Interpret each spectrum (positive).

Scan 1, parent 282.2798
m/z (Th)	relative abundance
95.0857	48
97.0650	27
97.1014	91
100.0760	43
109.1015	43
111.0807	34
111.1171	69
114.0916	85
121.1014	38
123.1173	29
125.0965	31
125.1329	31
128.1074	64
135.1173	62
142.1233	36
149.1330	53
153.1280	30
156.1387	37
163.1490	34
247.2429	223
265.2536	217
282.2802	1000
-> Tentatively the lipid FA 18:1 amide (C18H35NO, [M+H]+). Confidence 0.61. Elutes at 32.7 min.
Fragment ions: 95.0857 = C7H11+ | 97.0650 = C6H9O+ | 97.1014 = C7H13+ | 100.0760 = C5H10NO+ | 109.1015 = C8H13+ | 111.0807 = C7H11O+ | 111.1171 = C8H15+ | 114.0916 = C6H12NO+ | 121.1014 = C9H13+ | 123.1173 = C9H15+ | 125.0965 = C8H13O+ | 125.1329 = C9H17+ | 128.1074 = C7H14NO+ | 135.1173 = C10H15+ | 142.1233 = C8H16NO+ | 149.1330 = C11H17+ | 153.1280 = C10H17O+ | 156.1387 = C9H18NO+ | 247.2429 = C18H31+ loss of H2O + NH3 | 265.2536 = C18H33O+ loss of NH3 | 282.2802 = C18H36NO+ precursor

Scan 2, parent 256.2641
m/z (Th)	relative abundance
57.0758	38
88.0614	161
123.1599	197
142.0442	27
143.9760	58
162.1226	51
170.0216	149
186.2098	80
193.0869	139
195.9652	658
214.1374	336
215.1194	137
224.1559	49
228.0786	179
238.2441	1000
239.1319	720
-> Ion formula probably C16H34NO+. A better scan would help confirm this. Much of the strong signal is not assigned to this ion. Elutes at 32.6 min.

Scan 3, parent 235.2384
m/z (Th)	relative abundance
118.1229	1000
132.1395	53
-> Ion formula probably C12H31N2O2+. Confidence 0.81. Elutes at 32.4 min.
Fragment ions: 118.1229 = C6H16NO+ | 132.1395 = C7H18NO+

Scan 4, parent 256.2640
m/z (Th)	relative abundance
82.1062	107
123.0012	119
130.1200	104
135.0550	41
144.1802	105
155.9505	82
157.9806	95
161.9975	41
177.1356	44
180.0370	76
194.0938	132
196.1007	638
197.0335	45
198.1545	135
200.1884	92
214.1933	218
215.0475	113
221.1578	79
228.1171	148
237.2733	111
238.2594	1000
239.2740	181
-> Ion formula probably C16H34NO+. A better scan would help confirm this. Much of the strong signal is not assigned to this ion. Elutes at 32.5 min.

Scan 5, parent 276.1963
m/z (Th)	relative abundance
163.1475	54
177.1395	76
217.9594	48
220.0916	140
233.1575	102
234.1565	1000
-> The ion is C17H26NO2+. A better scan would help confirm this. Much of the strong signal is not assigned to this ion. Elutes at 32.6 min.

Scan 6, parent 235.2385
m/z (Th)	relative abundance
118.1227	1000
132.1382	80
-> Ion formula probably C12H31N2O2+. Confidence 0.71. Elutes at 32.6 min.
Fragment ions: 118.1227 = C6H16NO+ | 132.1382 = C7H18NO+

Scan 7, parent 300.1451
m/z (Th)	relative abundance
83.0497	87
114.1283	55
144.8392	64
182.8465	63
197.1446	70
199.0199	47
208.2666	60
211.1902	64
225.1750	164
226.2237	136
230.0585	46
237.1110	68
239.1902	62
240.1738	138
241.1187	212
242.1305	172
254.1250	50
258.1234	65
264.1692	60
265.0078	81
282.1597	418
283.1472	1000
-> Fragments with one fitting formula: 114.1283 C7H16N+, 83.0497 C5H7O+. Elutes at 32.3 min.

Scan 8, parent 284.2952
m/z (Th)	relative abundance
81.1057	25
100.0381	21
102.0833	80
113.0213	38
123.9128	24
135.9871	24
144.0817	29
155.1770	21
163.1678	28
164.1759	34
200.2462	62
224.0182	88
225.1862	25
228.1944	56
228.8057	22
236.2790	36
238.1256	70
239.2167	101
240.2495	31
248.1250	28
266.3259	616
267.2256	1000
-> Ion formula probably C18H38NO+. Much of the strong signal is not assigned to this ion. Elutes at 32.5 min.

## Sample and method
Organism or sample type: Homo sapiens
Acquired on: LTQ Orbitrap Velos
This injection: material: cells; strain: HEK293T-ACE2; treatment: mock infection
Project: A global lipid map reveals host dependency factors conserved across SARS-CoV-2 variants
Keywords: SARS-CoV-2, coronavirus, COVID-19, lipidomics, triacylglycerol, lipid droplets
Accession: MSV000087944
